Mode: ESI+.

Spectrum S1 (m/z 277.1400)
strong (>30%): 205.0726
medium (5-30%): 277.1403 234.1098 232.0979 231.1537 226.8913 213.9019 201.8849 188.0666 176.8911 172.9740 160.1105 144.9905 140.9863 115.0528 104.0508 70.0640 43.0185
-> By mass alone: 70.0640 C4H8N+, 43.0185 C2H3O+. Commonly read as 70.0640 (proline immonium), though other structures fit.

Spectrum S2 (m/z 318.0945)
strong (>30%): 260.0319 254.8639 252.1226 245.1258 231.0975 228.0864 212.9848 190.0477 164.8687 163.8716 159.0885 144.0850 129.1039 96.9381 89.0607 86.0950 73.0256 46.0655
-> By mass alone: 89.0607 C4H9O2+, 46.0655 C2H8N+. Commonly read as 89.0607 (polyethylene glycol unit), though other structures fit.

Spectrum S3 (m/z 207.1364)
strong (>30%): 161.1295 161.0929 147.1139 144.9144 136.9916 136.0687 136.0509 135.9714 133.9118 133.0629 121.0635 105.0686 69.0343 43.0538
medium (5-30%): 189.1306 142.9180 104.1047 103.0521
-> Ion formula probably C13H19O2+. This spectrum alone may not be enough to confirm it. Some main peaks are unassigned, so the spectrum may be mixed.

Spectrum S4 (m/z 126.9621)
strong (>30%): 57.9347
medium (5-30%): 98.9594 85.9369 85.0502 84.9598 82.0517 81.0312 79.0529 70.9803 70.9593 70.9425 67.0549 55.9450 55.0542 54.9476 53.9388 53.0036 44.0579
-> Reads as inorganic or metal-containing ion. (p = 0.80).

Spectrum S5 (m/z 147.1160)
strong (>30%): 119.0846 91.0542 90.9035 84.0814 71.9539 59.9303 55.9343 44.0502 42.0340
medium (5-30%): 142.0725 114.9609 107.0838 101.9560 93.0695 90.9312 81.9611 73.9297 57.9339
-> Mass differences fit C2H4 to 119.0846, C4H8 to 91.0542. By mass alone: 93.0695 C7H9+, 91.0542 C7H7+. Commonly read as 91.0542 (benzyl or tropylium), though other structures fit.

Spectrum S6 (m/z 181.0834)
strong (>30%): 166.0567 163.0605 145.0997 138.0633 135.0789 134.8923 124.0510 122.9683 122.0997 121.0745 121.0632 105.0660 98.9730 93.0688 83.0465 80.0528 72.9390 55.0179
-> Ion formula probably C8H14NaO3+.

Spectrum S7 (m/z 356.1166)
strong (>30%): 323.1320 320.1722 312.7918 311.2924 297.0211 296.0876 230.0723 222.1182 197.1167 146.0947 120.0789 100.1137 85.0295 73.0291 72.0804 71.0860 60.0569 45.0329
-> By mass alone: 73.0291 C3H5O2+, 72.0804 C4H10N+, 71.0860 C5H11+, 45.0329 C2H5O+.

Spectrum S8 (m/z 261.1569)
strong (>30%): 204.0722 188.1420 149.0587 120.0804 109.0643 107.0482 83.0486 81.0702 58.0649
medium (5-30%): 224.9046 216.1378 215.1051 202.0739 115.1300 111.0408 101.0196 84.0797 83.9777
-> By mass alone: 120.0804 C8H10N+, 84.0797 C5H10N+, 81.0702 C6H9+, 58.0649 C3H8N+. Commonly read as 120.0804 (phenylalanine immonium), 84.0797 (lysine or pipecolate immonium), though other structures fit.

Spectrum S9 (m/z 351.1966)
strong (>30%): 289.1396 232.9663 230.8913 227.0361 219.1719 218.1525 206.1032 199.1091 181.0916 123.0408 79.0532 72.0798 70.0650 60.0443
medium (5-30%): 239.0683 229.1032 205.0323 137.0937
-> By mass alone: 72.0798 C4H10N+, 70.0650 C4H8N+, 60.0443 C2H6NO+. Commonly read as 70.0650 (proline immonium), though other structures fit.

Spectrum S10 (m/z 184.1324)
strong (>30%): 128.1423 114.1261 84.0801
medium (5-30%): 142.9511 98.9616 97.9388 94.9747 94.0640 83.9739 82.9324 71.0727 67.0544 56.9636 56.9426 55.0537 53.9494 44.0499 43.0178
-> Ion C10H18NO2+, likely [M+H]+ of C10H17NO2; structure open. Some main peaks are unassigned, so the spectrum may be mixed.

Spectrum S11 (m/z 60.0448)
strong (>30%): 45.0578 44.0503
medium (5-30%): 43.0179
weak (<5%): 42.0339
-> Composition C2H6NO+; not identified further.

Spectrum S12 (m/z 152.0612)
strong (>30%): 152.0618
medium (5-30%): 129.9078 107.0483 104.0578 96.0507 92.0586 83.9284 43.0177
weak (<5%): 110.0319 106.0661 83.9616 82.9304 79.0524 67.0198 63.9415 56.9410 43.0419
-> Mass differences fit CH4S to 104.0578.

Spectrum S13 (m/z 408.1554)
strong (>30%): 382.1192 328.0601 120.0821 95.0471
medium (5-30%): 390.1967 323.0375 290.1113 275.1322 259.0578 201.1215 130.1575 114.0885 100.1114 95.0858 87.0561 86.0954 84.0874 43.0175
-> By mass alone: 100.1114 C6H14N+, 95.0858 C7H11+, 87.0561 C3H7N2O+, 86.0954 C5H12N+, 43.0175 C2H3O+. Commonly read as 86.0954 (leucine or isoleucine immonium), though other structures fit.

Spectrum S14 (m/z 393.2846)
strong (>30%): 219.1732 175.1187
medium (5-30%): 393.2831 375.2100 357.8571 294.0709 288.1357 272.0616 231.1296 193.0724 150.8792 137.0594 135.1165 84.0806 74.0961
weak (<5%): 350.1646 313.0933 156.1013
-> By mass alone: 135.1165 C10H15+, 84.0806 C5H10N+, 74.0961 C4H12N+.

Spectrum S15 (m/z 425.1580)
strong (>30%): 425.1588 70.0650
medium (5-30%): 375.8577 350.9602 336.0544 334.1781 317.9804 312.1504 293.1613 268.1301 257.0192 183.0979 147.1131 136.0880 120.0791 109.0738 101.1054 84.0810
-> By mass alone: 84.0810 C5H10N+, 70.0650 C4H8N+. Commonly read as 84.0810 (lysine or pipecolate immonium), 70.0650 (proline immonium), though other structures fit.

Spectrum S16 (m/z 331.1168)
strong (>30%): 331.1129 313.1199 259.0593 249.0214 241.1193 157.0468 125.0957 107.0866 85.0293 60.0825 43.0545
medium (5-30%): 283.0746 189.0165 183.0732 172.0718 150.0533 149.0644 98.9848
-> By mass alone: 107.0866 C8H11+, 85.0293 C4H5O2+, 43.0545 C3H7+. Commonly read as 85.0293 (the acylcarnitine marker), though other structures fit.

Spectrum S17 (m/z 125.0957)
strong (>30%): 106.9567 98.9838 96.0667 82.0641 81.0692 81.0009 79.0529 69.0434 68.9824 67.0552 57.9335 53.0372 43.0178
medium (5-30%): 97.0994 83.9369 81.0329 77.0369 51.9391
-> Ion C8H13O+, likely [M+H]+ of C8H12O; structure open. Some main peaks are unassigned, so the spectrum may be mixed.

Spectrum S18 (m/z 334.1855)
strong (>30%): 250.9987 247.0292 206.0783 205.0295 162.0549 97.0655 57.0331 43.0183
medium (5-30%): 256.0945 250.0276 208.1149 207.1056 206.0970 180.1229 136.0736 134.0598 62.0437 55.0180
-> By mass alone: 97.0655 C6H9O+, 57.0331 C3H5O+, 55.0180 C3H3O+, 43.0183 C2H3O+.

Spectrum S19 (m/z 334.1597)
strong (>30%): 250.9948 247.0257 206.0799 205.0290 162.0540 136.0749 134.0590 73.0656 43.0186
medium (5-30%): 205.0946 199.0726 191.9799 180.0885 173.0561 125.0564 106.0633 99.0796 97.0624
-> By mass alone: 73.0656 C4H9O+, 43.0186 C2H3O+.

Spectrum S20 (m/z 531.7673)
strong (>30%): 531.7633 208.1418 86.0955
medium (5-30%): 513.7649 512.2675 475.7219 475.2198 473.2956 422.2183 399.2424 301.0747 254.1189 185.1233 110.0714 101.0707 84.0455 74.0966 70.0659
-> By mass alone: 101.0707 C4H9N2O+, 86.0955 C5H12N+, 74.0966 C4H12N+, 70.0659 C4H8N+. Commonly read as 86.0955 (leucine or isoleucine immonium), 70.0659 (proline immonium), though other structures fit.

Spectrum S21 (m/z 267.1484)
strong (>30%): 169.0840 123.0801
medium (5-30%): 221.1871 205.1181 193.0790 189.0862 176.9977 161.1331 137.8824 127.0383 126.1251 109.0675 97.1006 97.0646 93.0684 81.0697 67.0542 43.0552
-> By mass alone: 161.1331 C12H17+, 97.1006 C7H13+, 81.0697 C6H9+, 67.0542 C5H7+, 43.0552 C3H7+.

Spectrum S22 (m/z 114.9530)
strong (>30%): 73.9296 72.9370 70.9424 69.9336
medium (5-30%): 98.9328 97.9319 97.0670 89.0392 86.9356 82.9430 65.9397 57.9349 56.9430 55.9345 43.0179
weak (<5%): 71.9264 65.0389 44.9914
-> Reads as inorganic or metal-containing ion. (p = 0.80).

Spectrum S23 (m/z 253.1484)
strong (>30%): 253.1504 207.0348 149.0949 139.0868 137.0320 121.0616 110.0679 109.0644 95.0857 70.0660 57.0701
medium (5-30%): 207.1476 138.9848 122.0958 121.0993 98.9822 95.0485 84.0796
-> By mass alone: 122.0958 C8H12N+, 95.0857 C7H11+, 84.0796 C5H10N+, 70.0660 C4H8N+, 57.0701 C4H9+. Commonly read as 84.0796 (lysine or pipecolate immonium), 70.0660 (proline immonium), though other structures fit.

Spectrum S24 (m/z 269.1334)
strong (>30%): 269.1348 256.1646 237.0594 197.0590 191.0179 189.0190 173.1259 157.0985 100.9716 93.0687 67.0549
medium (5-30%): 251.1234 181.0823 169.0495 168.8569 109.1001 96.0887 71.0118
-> Mass differences fit H2O to 251.1234. By mass alone: 71.0118 C3H3O2+, 67.0549 C5H7+.

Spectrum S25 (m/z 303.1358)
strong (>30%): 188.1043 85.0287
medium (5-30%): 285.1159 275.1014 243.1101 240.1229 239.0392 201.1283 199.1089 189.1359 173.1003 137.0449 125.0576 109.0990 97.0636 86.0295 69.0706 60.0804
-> By mass alone: 85.0287 C4H5O2+, 69.0706 C5H9+, 60.0804 C3H10N+. Commonly read as 85.0287 (the acylcarnitine marker), though other structures fit.

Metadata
Species: Homo sapiens
Instrument: 6545 Q-TOF LC/MS
Project: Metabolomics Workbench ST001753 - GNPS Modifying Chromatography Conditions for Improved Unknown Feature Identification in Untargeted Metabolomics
